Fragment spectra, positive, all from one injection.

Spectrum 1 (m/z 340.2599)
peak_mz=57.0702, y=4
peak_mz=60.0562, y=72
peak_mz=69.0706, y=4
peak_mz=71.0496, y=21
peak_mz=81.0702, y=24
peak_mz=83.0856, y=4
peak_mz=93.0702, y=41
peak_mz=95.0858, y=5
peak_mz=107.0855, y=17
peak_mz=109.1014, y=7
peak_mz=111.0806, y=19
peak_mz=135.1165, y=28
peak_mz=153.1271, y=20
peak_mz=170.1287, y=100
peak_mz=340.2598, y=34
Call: Small ions: 170.1287 C8H16N3O+, 111.0806 C7H11O+, 109.1014 C8H13+, 107.0855 C8H11+, 95.0858 C7H11+, 93.0702 C7H9+, 81.0702 C6H9+, 71.0496 C4H7O+. It comes off at 226 s.

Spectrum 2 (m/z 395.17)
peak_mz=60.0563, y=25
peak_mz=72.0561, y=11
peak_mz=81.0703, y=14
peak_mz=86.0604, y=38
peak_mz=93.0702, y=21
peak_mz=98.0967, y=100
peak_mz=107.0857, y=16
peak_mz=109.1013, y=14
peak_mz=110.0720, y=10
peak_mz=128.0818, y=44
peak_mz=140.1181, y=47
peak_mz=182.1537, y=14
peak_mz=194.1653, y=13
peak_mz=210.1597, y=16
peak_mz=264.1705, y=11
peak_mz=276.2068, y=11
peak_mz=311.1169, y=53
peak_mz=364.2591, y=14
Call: Small ions: 140.1181 C7H14N3+, 128.0818 C5H10N3O+, 109.1013 C8H13+, 107.0857 C8H11+, 98.0967 C6H12N+, 93.0702 C7H9+, 86.0604 C4H8NO+, 81.0703 C6H9+. It comes off at 226 s.

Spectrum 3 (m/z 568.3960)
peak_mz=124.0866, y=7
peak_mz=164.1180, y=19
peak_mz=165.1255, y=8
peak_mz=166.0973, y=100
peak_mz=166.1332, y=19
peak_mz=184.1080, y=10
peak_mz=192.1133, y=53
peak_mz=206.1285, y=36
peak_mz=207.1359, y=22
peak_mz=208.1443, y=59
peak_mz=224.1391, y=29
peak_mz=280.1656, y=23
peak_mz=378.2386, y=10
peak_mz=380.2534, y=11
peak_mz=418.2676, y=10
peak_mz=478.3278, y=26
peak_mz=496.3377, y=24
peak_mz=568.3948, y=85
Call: Small ions: 166.0973 C8H12N3O+, 164.1180 C9H14N3+, 124.0866 C6H10N3+. It comes off at 226 s.

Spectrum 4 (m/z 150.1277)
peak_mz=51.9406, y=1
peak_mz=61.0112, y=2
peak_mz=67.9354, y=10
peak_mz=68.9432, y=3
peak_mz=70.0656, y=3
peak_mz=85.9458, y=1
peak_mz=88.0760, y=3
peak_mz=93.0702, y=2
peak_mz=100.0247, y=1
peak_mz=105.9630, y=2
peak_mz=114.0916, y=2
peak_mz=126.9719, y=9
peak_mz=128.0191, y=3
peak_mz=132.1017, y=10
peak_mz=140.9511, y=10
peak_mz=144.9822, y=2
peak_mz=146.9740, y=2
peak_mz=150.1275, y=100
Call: Small ions: 93.0702 C7H9+, 70.0656 C4H8N+. It comes off at 226 s.

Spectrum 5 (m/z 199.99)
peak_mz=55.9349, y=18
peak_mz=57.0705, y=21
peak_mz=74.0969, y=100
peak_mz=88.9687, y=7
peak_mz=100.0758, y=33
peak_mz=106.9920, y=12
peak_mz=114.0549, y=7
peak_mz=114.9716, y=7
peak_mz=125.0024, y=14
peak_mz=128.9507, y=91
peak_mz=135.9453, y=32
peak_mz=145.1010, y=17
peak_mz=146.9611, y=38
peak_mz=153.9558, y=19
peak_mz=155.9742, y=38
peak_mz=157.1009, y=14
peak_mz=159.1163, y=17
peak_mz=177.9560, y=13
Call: Probably not a sample metabolite as such: iron adduct ion, FeC4H13O3Cl+. It comes off at 227 s.

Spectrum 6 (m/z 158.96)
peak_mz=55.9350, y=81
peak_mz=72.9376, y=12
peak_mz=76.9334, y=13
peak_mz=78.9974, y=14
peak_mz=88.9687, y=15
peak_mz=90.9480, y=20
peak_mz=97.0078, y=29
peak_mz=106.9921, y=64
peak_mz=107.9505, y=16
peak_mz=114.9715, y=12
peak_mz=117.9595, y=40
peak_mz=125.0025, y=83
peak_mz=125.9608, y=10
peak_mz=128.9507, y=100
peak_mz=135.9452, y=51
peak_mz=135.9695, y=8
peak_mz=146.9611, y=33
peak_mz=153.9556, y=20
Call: Reads as inorganic or metal-containing ion. It comes off at 227 s.

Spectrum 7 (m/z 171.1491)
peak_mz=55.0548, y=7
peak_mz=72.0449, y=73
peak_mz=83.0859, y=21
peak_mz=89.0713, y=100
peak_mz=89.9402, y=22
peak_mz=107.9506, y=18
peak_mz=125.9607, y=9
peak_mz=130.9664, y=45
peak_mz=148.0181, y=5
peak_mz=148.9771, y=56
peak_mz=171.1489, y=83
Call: Small ions: 89.0713 C3H9N2O+, 83.0859 C6H11+, 72.0449 C3H6NO+, 55.0548 C4H7+. It comes off at 227 s.

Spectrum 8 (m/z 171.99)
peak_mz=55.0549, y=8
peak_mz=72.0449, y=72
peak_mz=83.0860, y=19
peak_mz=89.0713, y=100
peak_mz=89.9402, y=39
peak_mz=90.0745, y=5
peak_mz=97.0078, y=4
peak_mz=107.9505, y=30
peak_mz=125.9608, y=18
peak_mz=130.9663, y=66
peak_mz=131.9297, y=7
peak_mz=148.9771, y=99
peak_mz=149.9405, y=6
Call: Reads as inorganic or metal-containing ion. It comes off at 227 s.

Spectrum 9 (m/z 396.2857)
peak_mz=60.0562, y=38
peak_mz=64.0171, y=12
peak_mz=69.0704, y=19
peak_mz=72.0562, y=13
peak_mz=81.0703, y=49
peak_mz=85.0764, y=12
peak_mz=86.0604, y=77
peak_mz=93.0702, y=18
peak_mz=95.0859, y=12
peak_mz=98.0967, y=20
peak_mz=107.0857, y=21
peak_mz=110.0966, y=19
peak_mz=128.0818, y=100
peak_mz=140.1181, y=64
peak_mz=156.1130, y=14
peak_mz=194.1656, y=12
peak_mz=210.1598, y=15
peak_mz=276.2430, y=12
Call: Small ions: 156.1130 C7H14N3O+, 140.1181 C7H14N3+, 128.0818 C5H10N3O+, 110.0966 C7H12N+, 107.0857 C8H11+, 98.0967 C6H12N+, 95.0859 C7H11+, 93.0702 C7H9+, 86.0604 C4H8NO+, 85.0764 C4H9N2+, 81.0703 C6H9+, 69.0704 C5H9+. It comes off at 227 s.

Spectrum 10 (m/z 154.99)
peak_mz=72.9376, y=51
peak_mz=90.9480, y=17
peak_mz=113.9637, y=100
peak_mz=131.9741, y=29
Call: Reads as inorganic or metal-containing ion. It comes off at 228 s.

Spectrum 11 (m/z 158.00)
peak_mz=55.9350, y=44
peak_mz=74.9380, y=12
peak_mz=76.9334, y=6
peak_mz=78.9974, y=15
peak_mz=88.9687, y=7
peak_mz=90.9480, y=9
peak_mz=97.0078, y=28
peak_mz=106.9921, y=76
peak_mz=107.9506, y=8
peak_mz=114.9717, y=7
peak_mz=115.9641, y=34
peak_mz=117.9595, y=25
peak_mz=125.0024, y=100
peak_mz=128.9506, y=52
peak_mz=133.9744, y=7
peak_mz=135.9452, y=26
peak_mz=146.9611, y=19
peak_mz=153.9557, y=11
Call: Reads as inorganic or metal-containing ion. It comes off at 228 s.

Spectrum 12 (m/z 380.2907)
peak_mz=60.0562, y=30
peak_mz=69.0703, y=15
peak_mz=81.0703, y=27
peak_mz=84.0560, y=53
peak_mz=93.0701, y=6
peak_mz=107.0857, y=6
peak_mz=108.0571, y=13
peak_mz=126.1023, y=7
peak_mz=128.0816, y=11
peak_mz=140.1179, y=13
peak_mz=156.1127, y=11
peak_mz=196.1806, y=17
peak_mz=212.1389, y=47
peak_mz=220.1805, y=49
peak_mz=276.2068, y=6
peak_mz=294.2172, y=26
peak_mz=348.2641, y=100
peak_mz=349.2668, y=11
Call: Small ions: 156.1127 C7H14N3O+, 140.1179 C7H14N3+, 128.0816 C5H10N3O+, 126.1023 C6H12N3+, 107.0857 C8H11+, 93.0701 C7H9+, 81.0703 C6H9+, 69.0703 C5H9+. It comes off at 228 s.

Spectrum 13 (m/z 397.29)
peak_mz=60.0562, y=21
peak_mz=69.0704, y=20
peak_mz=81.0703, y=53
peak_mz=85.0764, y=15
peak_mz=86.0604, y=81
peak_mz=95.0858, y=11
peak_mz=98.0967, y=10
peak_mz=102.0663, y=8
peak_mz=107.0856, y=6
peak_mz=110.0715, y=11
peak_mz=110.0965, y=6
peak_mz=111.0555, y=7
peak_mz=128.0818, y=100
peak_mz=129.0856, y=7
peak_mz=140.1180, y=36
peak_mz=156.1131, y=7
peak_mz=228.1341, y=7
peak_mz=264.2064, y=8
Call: Small ions: 156.1131 C7H14N3O+, 140.1180 C7H14N3+, 128.0818 C5H10N3O+, 111.0555 C5H7N2O+, 110.0965 C7H12N+, 110.0715 C5H8N3+, 107.0856 C8H11+, 102.0663 C3H8N3O+, 98.0967 C6H12N+, 95.0858 C7H11+, 86.0604 C4H8NO+, 85.0764 C4H9N2+, 81.0703 C6H9+, 69.0704 C5H9+. It comes off at 228 s.

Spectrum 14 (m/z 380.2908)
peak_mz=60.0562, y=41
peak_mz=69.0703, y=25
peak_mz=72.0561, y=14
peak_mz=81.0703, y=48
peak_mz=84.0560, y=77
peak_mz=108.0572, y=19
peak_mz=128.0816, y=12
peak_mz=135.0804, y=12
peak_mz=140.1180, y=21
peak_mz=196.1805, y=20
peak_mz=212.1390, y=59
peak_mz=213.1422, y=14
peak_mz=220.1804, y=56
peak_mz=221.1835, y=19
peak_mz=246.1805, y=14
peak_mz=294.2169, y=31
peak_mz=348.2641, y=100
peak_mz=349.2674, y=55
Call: Small ions: 140.1180 C7H14N3+, 128.0816 C5H10N3O+, 81.0703 C6H9+, 69.0703 C5H9+. It comes off at 229 s.

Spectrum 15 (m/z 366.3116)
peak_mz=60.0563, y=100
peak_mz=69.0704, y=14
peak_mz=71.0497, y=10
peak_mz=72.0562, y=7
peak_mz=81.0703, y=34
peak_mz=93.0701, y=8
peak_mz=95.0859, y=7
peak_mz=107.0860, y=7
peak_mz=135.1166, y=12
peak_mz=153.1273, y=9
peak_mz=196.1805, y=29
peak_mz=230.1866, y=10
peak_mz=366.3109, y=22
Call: Small ions: 107.0860 C8H11+, 95.0859 C7H11+, 93.0701 C7H9+, 81.0703 C6H9+, 71.0497 C4H7O+, 69.0704 C5H9+. It comes off at 229 s.

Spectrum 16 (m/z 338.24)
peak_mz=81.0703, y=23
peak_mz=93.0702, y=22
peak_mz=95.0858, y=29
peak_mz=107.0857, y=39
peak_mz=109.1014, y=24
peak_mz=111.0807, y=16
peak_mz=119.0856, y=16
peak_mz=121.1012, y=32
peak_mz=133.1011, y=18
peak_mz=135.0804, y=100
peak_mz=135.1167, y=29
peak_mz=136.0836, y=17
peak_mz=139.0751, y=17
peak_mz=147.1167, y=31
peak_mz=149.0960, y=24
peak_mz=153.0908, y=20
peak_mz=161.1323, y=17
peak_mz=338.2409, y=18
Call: Tentative composition C20H33O4+. The selected precursor is its M+1 isotope peak. It comes off at 229 s.

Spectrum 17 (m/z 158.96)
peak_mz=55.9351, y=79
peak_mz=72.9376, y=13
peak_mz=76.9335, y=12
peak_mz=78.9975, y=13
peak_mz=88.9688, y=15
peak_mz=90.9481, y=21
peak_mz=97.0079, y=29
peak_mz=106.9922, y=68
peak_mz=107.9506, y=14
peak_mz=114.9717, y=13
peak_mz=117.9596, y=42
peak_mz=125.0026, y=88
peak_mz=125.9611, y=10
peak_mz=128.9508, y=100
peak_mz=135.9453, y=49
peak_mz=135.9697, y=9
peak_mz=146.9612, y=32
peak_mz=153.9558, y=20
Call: Reads as inorganic or metal-containing ion. It comes off at 230 s.

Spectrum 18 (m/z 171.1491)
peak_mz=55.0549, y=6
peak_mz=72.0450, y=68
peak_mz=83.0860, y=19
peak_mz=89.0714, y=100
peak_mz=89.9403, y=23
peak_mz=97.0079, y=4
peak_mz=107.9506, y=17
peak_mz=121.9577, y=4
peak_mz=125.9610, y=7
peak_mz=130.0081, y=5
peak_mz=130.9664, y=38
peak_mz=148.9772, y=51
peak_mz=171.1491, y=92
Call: Small ions: 89.0714 C3H9N2O+, 83.0860 C6H11+, 72.0450 C3H6NO+, 55.0549 C4H7+. It comes off at 230 s.

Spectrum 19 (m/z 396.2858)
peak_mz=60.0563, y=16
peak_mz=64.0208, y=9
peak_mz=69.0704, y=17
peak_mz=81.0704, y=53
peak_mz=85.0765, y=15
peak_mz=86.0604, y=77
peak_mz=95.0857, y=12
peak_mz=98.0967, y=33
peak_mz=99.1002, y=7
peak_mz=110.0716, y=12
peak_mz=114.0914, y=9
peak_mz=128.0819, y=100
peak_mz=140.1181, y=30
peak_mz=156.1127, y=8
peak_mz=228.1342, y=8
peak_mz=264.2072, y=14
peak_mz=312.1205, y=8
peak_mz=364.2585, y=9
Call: Small ions: 156.1127 C7H14N3O+, 140.1181 C7H14N3+, 128.0819 C5H10N3O+, 114.0914 C6H12NO+, 110.0716 C5H8N3+, 98.0967 C6H12N+, 95.0857 C7H11+, 86.0604 C4H8NO+, 85.0765 C4H9N2+, 81.0704 C6H9+, 69.0704 C5H9+. It comes off at 231 s.

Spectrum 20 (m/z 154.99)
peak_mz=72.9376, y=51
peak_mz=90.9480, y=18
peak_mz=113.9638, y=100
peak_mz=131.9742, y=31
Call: Reads as inorganic or metal-containing ion. It comes off at 231 s.

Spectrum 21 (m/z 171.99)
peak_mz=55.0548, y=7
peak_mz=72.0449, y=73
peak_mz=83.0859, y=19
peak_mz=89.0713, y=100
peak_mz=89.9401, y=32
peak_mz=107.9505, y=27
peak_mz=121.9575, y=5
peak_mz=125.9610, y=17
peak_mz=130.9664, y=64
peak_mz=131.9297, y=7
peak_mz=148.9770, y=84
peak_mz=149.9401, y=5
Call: Reads as inorganic or metal-containing ion. It comes off at 232 s.

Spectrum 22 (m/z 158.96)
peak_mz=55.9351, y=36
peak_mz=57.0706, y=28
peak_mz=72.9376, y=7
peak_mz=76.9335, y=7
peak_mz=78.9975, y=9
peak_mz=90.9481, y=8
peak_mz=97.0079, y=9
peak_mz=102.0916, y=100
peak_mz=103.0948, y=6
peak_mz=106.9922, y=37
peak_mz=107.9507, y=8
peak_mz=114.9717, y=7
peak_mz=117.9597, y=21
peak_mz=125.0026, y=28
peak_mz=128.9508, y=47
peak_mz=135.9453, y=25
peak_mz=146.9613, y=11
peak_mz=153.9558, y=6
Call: Reads as inorganic or metal-containing ion. This scan alone may not settle the call. It comes off at 234 s.

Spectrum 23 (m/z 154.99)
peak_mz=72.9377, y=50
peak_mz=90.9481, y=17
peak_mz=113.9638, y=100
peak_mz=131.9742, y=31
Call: Reads as inorganic or metal-containing ion. It comes off at 235 s.

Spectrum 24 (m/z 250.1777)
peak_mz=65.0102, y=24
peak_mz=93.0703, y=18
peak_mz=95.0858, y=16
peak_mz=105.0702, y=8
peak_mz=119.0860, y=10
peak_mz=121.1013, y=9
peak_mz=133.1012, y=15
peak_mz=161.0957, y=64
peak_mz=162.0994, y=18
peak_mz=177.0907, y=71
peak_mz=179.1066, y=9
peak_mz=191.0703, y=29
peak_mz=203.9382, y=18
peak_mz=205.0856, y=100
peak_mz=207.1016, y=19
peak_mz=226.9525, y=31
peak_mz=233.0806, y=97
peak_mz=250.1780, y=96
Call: Small ions: 95.0858 C7H11+. It comes off at 235 s.

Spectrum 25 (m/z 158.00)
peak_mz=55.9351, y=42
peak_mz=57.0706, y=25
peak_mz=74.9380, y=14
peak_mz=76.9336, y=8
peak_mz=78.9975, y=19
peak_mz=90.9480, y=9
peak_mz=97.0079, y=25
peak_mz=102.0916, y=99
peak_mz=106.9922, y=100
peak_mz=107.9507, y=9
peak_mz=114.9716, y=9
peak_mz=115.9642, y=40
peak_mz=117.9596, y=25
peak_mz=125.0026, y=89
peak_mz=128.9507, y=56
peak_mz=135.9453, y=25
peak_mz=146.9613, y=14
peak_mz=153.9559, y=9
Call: Reads as inorganic or metal-containing ion. This scan alone may not settle the call. It comes off at 235 s.

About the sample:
Organism or sample type: Euphorbiaceae
Acquired on: Q-Exactive Plus
Preparation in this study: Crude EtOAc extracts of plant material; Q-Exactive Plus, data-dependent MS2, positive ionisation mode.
Setting: New Caledonia
Method: Q-Exactive Plus, ddMS2, positive mode
Extract: ethyl acetate
Material: plant crude extract
Project: New Caledonian Euphorbiaceae part1
Tags: euphorbiaceae, new-caledonia
Accession: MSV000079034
